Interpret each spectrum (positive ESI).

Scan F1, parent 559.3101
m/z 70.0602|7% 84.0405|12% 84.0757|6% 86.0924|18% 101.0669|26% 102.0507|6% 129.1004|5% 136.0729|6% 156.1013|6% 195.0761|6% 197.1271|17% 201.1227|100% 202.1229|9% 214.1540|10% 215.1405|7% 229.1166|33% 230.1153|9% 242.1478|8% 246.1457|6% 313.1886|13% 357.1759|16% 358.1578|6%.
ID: C24H43N6O9+; most likely C24H42N6O9 as [M+H]+. No structure assigned. Retention 3.6 min.
Assigned peaks: 156.1013: C8H14NO2+ | 195.0761: C9H11N2O3+ | 197.1271: C10H17N2O2+ | 201.1227: C9H17N2O3+ | 202.1229: C13H16NO+ | 214.1540: C10H20N3O2+ | 229.1166: C10H17N2O4+ | 313.1886: C16H27NO5+• | 357.1759: C15H25N4O6+

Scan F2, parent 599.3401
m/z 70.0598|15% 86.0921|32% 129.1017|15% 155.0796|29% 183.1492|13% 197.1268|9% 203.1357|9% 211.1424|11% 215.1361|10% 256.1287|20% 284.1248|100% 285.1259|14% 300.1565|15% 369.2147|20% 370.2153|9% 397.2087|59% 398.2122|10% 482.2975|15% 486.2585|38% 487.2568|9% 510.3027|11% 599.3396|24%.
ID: C27H47N6O9+; most likely C27H46N6O9 as [M+H]+. No structure assigned. Retention 3.6 min.
Assigned peaks: 155.0796: C5H9N5O+• | 183.1492: C10H19N2O+ | 197.1268: C10H17N2O2+ | 211.1424: C11H19N2O2+ | 256.1287: C11H18N3O4+ | 369.2147: C19H31NO6+• | 482.2975: C23H40N5O6+ | 486.2585: C26H36N3O6+ | 510.3027: C25H42N4O7+• | 599.3396: precursor

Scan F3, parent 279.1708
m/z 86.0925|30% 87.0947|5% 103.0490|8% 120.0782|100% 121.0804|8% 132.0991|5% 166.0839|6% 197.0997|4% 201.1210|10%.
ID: [M+H]+ of C15H22N2O3; a weak lead is Phenylalanylisoleucine, CCC(C)C(NC(=O)C(N)Cc1ccccc1)C(=O)O or something close to it. A better scan would help confirm this. Retention 3.6 min.
Possible structures for C15H22N2O3 [M+H]+ (probability): H-Phe-Leu-OH, CC(C)CC(NC(=O)C(N)Cc1ccccc1)C(=O)O (0.08) | Phenylalanylisoleucine, CCC(C)C(NC(=O)C(N)Cc1ccccc1)C(=O)O (0.03) | not listed (0.89)
Assigned peaks: 103.0490: C3H7N2O2+

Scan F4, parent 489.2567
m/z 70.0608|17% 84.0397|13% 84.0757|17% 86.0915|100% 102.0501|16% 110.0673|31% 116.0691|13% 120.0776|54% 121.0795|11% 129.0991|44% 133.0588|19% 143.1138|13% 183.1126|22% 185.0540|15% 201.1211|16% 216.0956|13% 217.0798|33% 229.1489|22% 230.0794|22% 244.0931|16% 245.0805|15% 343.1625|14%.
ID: The ion is C21H37N4O9+. A better scan would help confirm this. Retention 3.7 min.

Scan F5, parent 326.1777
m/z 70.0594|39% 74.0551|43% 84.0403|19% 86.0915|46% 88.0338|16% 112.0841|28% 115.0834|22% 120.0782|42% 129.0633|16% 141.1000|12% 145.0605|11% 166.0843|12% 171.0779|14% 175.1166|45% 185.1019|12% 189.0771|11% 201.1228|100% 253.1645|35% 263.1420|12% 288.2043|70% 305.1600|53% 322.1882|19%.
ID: No formula scored well. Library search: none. Retention 3.7 min.

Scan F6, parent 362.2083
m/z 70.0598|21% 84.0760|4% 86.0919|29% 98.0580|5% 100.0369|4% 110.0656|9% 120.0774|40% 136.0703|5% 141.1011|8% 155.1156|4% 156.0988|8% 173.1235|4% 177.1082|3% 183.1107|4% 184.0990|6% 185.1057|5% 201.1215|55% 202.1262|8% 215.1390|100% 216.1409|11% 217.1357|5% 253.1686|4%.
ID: [M+H]+ of C19H27N3O4; a weak lead is Phe-Pro-Val, CC(C)C(NC(=O)C1CCCN1C(=O)C(N)Cc1ccccc1)C(=O)O or something close to it. Retention 3.7 min.
Possible structures for C19H27N3O4 [M+H]+ (probability): Phe-Pro-Val, CC(C)C(NC(=O)C1CCCN1C(=O)C(N)Cc1ccccc1)C(=O)O (0.60) | not listed (0.40)
Assigned peaks: 136.0703: C3H10N3O3+ | 141.1011: C7H13N2O+ | 185.1057: C12H13N2+ | 201.1215: C9H17N2O3+ | 215.1390: C10H19N2O3+

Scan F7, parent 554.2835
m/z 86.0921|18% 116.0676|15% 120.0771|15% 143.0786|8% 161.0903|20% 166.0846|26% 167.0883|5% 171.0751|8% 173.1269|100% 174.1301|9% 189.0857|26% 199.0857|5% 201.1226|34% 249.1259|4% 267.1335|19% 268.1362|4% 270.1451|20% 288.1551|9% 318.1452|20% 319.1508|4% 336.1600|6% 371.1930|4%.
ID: C25H40N5O9+; most likely C25H39N5O9 as [M+H]+. No structure assigned. Retention 3.7 min.
Possible structures for C25H39N5O9 [M+H]+ (probability): CC(C)CC(NC(=O)C(N)CO)C(=O)NC(CO)C(=O)NC(C(=O)NC(Cc1ccccc1)C(=O)O)C(C)O (in silico) (0.07) | CCC(C)C(NC(=O)C(N)CO)C(=O)NC(CO)C(=O)NC(C(=O)NC(Cc1ccccc1)C(=O)O)C(C)O (in silico) (0.04) | not listed (0.89)
Assigned peaks: 166.0846: C7H10N4O+• | 171.0751: C7H11N2O3+ | 173.1269: C8H17N2O2+ | 189.0857: C7H13N2O4+ | 199.0857: C12H11N2O+ | 201.1226: C9H17N2O3+ | 249.1259: C18H17O+ | 267.1335: C13H19N2O4+ | 288.1551: C12H22N3O5+

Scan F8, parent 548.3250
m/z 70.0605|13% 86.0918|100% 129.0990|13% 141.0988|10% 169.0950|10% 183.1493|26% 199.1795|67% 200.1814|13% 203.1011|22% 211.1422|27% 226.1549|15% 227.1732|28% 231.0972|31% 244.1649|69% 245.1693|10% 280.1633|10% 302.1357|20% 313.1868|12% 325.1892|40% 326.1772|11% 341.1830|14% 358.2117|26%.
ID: Best ion formula, uncertain: C27H50NO8S+. This spectrum alone may not be enough to confirm it. Some main peaks are unassigned, so the spectrum may be mixed. Retention 3.7 min.

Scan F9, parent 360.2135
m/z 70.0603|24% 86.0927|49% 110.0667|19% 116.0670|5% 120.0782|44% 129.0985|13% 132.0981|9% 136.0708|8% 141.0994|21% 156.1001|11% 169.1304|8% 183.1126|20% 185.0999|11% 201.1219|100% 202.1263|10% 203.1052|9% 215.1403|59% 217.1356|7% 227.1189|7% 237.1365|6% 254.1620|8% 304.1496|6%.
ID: Best ion formula, uncertain: C16H30N3O6+. A better scan would help confirm this. Retention 3.7 min.
Possible structures for C16H29N3O6 [M+H]+ (probability): Asp-Ile-Leu, CCC(C)C(NC(=O)C(N)CC(=O)O)C(=O)NC(CC(C)C)C(=O)O (0.11) | Asp-Ile-Ile, CCC(C)C(NC(=O)C(NC(=O)C(N)CC(=O)O)C(C)CC)C(=O)O (0.08) | Asp-Leu-Leu, CC(C)CC(NC(=O)C(CC(C)C)NC(=O)C(N)CC(=O)O)C(=O)O (0.07) | Leu-Asp-Leu, CC(C)CC(N)C(=O)NC(CC(=O)O)C(=O)NC(CC(C)C)C(=O)O (0.05) | Asp-Leu-Ile, CCC(C)C(NC(=O)C(CC(C)C)NC(=O)C(N)CC(=O)O)C(=O)O (0.03) | not listed (0.66)
Assigned peaks: 136.0708: C3H10N3O3+ | 183.1126: C9H15N2O2+ | 201.1219: C9H17N2O3+ | 203.1052: C13H15O2+ | 215.1403: C13H17N3+• | 304.1496: C12H22N3O6+

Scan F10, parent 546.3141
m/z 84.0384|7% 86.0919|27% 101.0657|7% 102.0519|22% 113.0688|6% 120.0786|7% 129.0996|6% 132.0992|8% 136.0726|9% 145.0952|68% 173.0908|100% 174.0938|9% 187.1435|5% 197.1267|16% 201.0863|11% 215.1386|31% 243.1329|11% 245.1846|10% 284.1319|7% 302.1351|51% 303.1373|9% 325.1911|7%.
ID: Best ion formula, uncertain: C24H44N5O9+. Retention 3.8 min.
Assigned peaks: 173.0908: C7H13N2O3+ | 187.1435: C9H19N2O2+ | 201.0863: C8H13N2O4+ | 215.1386: C10H19N2O3+ | 243.1329: C11H19N2O4+ | 245.1846: C12H25N2O3+ | 284.1319: C10H22NO8+

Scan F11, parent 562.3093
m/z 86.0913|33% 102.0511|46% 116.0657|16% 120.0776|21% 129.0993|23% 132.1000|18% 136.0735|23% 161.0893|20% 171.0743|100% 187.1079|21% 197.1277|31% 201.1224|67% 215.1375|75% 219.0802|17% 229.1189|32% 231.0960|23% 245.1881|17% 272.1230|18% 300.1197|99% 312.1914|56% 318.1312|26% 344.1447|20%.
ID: Best ion formula, uncertain: C24H44N5O10+. Retention 3.8 min.
Assigned peaks: 136.0735: C6H8N4+• | 171.0743: C5H9N5O2+• | 187.1079: C8H15N2O3+ | 197.1277: C10H17N2O2+ | 201.1224: C9H17N2O3+ | 215.1375: C10H19N2O3+ | 219.0802: C16H11O+ | 229.1189: C13H15N3O+• | 231.0960: C9H15N2O5+ | 245.1881: C17H25O+ | 272.1230: C11H18N3O5+ | 312.1914: C15H26N3O4+ | 318.1312: C14H22O8+• | 344.1447: C14H22N3O7+

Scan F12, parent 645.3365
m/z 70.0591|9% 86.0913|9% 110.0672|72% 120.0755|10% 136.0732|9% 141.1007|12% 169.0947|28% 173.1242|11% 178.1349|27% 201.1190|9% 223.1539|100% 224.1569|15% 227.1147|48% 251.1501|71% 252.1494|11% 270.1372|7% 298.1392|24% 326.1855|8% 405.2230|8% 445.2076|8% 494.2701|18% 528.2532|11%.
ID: Best ion formula, uncertain: C30H45N8O8+. Retention 3.8 min.
Assigned peaks: 178.1349: C12H18O+• | 251.1501: C12H19N4O2+ | 252.1494: C16H18N3+ | 326.1855: C19H24N3O2+ | 445.2076: C22H29N4O6+ | 528.2532: C25H34N7O6+

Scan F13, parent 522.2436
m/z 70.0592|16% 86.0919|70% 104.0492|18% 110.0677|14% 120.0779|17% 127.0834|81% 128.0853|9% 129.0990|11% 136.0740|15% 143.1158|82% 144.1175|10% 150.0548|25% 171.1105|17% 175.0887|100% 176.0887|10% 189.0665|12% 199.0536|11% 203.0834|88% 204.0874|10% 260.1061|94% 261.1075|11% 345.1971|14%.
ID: Best ion formula, uncertain: C21H40N5O6S2+. Retention 3.8 min.
Assigned peaks: 104.0492: C7H6N+ | 136.0740: C6H8N4+• | 150.0548: C8H8NO2+ | 175.0887: C7H15N2OS+ | 203.0834: C8H15N2O2S+ | 345.1971: C20H29N2OS+

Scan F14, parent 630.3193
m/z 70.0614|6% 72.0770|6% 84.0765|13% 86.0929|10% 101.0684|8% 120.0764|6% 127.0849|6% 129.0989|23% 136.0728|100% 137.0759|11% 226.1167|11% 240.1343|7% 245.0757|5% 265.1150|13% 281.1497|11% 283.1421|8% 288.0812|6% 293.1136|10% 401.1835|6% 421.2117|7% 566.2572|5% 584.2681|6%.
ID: C31H44N5O9+; most likely C31H43N5O9 as [M+H]+. No structure assigned. A better scan would help confirm this. Retention 3.9 min.
Assigned peaks: 226.1167: C10H16N3O3+ | 240.1343: C11H18N3O3+ | 245.0757: C9H13N2O6+ | 281.1497: C14H21N2O4+ | 283.1421: C17H19N2O2+ | 293.1136: C14H17N2O5+ | 421.2117: C25H29N2O4+ | 566.2572: C29H36N5O7+ | 584.2681: C29H38N5O8+

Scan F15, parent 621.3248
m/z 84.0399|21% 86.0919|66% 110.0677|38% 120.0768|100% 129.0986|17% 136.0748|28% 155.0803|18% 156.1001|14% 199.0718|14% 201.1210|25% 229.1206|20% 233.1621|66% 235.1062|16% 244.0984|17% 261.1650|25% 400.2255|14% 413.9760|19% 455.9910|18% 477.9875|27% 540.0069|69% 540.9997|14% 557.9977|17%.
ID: Best ion formula, uncertain: C29H45N6O9+. Retention 3.9 min.
Possible structures for C29H44N6O9 [M+H]+ (probability): CC(C)CC(NC(=O)C(NC(=O)C(N)CCC(=O)O)C(C)C)C(=O)NC(Cc1ccccc1)C(=O)NC(CC(N)=O)C(=O)O (0.11) | CC(N)C(=O)NC(Cc1ccccc1)C(=O)NC(CCC(=O)O)C(=O)NC(C(=O)NC(C(=O)NCC(=O)O)C(C)C)C(C)C (0.04) | CC(C)CC(NC(=O)C(N)Cc1ccccc1)C(=O)NC(CC(=O)O)C(=O)NC(CCC(N)=O)C(=O)NC(C(=O)O)C(C)C (0.03) | not listed (0.82)
Assigned peaks: 136.0748: C8H10NO+ | 155.0803: C7H11N2O2+ | 229.1206: C15H17O2+ | 235.1062: C12H15N2O3+ | 244.0984: C17H12N2+• | 261.1650: C9H21N6O3+

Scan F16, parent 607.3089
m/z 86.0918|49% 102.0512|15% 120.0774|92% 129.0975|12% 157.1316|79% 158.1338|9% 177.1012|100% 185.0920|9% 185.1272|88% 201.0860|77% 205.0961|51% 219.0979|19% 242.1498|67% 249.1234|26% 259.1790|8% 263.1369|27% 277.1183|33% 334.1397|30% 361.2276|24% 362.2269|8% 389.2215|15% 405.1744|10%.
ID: C28H43N6O9+; most likely C28H42N6O9 as [M+H]+. No structure assigned. Retention 3.9 min.
Possible structures for C28H42N6O9 [M+H]+ (probability): CC(C)CC(NC(=O)C(C)N)C(=O)NCC(=O)NC(Cc1ccccc1)C(=O)NC(CCC(=O)O)C(=O)NC(C)C(=O)O (in silico) (0.11) | not listed (0.89)
Assigned peaks: 177.1012: C10H13N2O+ | 185.0920: C8H13N2O3+ | 185.1272: C9H17N2O2+ | 201.0860: C8H13N2O4+ | 205.0961: C11H13N2O2+ | 242.1498: C11H20N3O3+ | 249.1234: C13H17N2O3+ | 259.1790: C16H23N2O+ | 334.1397: C16H20N3O5+ | 361.2276: C24H29N2O+ | 362.2269: C16H32N3O6+ | 405.1744: C19H25N4O6+

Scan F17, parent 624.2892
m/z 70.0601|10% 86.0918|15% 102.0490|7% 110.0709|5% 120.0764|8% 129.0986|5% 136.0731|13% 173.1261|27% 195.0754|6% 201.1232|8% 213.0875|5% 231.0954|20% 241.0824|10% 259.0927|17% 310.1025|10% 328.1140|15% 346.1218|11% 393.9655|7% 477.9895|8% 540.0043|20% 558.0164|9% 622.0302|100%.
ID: C28H42N5O11+; most likely C28H41N5O11 as [M+H]+. No structure assigned. Some main peaks are unassigned, so the spectrum may be mixed. Retention 4.1 min.

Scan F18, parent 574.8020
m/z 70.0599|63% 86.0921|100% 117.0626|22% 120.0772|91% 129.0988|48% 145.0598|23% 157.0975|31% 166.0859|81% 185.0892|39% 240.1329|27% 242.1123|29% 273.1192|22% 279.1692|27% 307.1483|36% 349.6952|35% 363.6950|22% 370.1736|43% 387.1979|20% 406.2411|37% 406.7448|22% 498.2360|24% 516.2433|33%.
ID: Low-mass fragments fit 145.0598 C5H9N2O3+. No formula scored well. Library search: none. Retention 4.1 min.

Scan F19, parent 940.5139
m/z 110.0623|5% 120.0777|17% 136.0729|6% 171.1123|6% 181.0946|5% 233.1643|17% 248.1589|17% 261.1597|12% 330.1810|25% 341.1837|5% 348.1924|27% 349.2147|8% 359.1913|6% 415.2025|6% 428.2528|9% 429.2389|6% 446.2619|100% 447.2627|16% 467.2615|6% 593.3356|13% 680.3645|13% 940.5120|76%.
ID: Best ion formula, uncertain: C46H70N9O12+. Retention 4.1 min.
Assigned peaks: 171.1123: C8H15N2O2+ | 233.1643: C14H21N2O+ | 248.1589: C10H22N3O4+ | 261.1597: C15H21N2O2+ | 330.1810: C18H24N3O3+ | 349.2147: C24H29O2+ | 940.5120: precursor

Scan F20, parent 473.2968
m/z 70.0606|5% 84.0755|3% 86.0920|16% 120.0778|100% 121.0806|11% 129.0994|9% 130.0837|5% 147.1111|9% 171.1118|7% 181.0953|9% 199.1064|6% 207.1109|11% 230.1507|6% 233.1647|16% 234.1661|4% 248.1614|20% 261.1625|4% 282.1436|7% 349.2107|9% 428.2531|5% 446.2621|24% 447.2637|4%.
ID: Best ion formula, uncertain: C22H41N4O7+. A better scan would help confirm this. Retention 4.1 min.
Assigned peaks: 171.1118: C8H15N2O2+ | 199.1064: C9H15N2O3+ | 207.1109: C11H15N2O2+ | 233.1647: C14H21N2O+ | 282.1436: C13H20N3O4+ | 349.2107: C19H29N2O4+

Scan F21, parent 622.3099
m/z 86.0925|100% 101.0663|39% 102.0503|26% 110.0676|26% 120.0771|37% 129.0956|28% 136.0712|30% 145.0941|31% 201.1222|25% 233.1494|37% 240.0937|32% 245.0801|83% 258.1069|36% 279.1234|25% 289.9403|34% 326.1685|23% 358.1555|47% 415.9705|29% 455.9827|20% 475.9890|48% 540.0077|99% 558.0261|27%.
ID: The ion is C29H44N5O10+. A better scan would help confirm this. Retention 4.3 min.

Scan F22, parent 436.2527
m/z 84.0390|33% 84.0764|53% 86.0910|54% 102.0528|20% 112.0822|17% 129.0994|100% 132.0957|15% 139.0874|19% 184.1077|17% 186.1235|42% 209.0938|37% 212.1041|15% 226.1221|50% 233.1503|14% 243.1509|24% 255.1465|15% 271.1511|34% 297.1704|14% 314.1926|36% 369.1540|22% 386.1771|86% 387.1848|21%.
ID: No formula scored well. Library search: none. Retention 4.4 min.

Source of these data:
Source: Homo sapiens
MS platform: maXis
Study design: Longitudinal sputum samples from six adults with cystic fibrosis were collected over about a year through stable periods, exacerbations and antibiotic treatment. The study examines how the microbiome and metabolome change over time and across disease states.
Sample: extract: ethyl acetate and methanol; material: sputum; method: Bruker maXis Impact II, C18 reversed-phase LC-MS/MS; clinical group: cystic fibrosis
Study: Longitudinal CF Sputum Samples
Keywords: Cystic Fibrosis
